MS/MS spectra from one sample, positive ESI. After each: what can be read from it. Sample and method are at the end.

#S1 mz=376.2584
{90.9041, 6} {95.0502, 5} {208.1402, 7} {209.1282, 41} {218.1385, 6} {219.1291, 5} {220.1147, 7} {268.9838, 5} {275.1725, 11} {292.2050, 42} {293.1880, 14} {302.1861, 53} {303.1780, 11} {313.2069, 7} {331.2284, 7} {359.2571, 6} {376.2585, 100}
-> [M+H]+ of C21H33N3O3; best candidate, uncertain: CC(C)(C)C(=O)Nc1cc(NC(=O)C(C)(C)C)cc(NC(=O)C(C)(C)C)c1. Estimated probability 0.64. RT = 5.3 min.
Ranked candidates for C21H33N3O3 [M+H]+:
- 64% CC(C)(C)C(=O)Nc1cc(NC(=O)C(C)(C)C)cc(NC(=O)C(C)(C)C)c1
- 4% N-[3,5-bis(2-methylbutanoylamino)phenyl]-2-methylbutanamide, CCC(C)C(=O)Nc1cc(NC(=O)C(C)CC)cc(NC(=O)C(C)CC)c1
- 32% other
Peak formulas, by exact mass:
- 376.2585 = C21H34N3O3+ (precursor)
- 302.1861 = C17H24N3O2+ (loss of C4H10O)
- 275.1725 = C16H23N2O2+
- 209.1282 = C11H17N2O2+
- 95.0502 = C6H7O+

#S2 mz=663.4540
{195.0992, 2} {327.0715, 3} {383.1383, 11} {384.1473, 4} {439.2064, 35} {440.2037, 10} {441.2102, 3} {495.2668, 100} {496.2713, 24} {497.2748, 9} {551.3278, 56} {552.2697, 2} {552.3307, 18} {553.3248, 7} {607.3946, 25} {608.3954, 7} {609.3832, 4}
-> [M+H]+ of C42H63O4P; best candidate, uncertain: Tris(2,4-di-tert-butylphenyl)phosphate, CC(C)(C)c1ccc(OP(=O)(Oc2ccc(C(C)(C)C)cc2C(C)(C)C)Oc2ccc(C(C)(C)C)cc2C(C)(C)C)c(C(C)(C)C)c1. Likely class: Organic phosphoric acids and derivatives. Estimated probability 0.64. RT = 15.6 min.
Ranked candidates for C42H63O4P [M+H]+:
- 64% Tris(2,4-di-tert-butylphenyl)phosphate, CC(C)(C)c1ccc(OP(=O)(Oc2ccc(C(C)(C)C)cc2C(C)(C)C)Oc2ccc(C(C)(C)C)cc2C(C)(C)C)c(C(C)(C)C)c1
- 36% other
Peak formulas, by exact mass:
- 607.3946 = C38H56O4P+ (loss of C4H8)
- 551.3278 = C34H48O4P+
- 495.2668 = C30H40O4P+
- 439.2064 = C26H32O4P+
- 383.1383 = C22H24O4P+

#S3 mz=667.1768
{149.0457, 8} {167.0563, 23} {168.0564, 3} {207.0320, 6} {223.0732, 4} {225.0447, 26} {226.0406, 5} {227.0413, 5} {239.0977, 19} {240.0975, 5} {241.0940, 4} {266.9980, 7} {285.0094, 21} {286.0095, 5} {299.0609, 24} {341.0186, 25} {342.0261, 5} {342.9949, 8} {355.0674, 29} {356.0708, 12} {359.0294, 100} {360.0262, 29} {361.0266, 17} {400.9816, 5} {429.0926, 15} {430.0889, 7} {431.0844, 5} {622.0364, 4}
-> Likely siloxane background ion. This scan alone may not settle the call. Estimated probability 0.93. RT = 14.4 min

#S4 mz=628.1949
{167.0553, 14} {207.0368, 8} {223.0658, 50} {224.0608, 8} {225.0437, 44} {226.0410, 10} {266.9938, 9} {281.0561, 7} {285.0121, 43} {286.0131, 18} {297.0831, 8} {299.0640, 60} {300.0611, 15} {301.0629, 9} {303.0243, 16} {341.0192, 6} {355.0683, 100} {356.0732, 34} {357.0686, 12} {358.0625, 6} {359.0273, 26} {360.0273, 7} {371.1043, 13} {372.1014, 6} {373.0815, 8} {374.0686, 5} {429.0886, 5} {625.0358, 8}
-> Likely siloxane background ion. This scan alone may not settle the call. Estimated probability 0.93. RT = 13.2 min

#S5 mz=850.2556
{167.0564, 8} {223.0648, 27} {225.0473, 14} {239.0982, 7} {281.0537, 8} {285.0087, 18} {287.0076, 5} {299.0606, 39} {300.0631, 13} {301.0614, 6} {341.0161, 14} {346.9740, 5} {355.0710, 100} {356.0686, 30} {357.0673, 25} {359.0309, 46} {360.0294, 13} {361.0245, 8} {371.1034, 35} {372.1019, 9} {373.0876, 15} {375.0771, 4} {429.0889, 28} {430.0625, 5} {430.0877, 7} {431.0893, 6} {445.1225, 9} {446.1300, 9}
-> Likely siloxane background ion. Estimated probability 0.95. RT = 16.2 min

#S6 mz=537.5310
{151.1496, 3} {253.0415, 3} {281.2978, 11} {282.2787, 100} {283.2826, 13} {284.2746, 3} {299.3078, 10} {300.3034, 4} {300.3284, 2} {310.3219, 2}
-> Tentatively N-[2-(hexadecanoylamino)ethyl]hexadecanamide, CCCCCCCCCCCCCCCC(=O)NCCNC(=O)CCCCCCCCCCCCCCC or a related isomer (C34H68N2O2, [M+H]+). Likely class: Fatty Acyls. Estimated probability 0.50. RT = 15.2 min.
Ranked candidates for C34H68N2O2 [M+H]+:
- 49% N-[2-(hexadecanoylamino)ethyl]hexadecanamide, CCCCCCCCCCCCCCCC(=O)NCCNC(=O)CCCCCCCCCCCCCCC
- 51% other
Peak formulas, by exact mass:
- 299.3078 = C18H39N2O+
- 282.2787 = C18H36NO+
- 281.2978 = C18H37N2+

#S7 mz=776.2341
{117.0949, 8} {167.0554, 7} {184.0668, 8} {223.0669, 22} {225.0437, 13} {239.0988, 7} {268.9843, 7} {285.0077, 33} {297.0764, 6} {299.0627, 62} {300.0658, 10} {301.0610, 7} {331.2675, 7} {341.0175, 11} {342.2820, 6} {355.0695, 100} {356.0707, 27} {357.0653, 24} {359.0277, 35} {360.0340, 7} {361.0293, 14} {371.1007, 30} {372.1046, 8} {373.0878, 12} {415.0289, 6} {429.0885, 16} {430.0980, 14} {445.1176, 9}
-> Likely siloxane background ion. Estimated probability 0.95. RT = 15.4 min

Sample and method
MS platform: maXis
Sample metadata: run type: blank
Study: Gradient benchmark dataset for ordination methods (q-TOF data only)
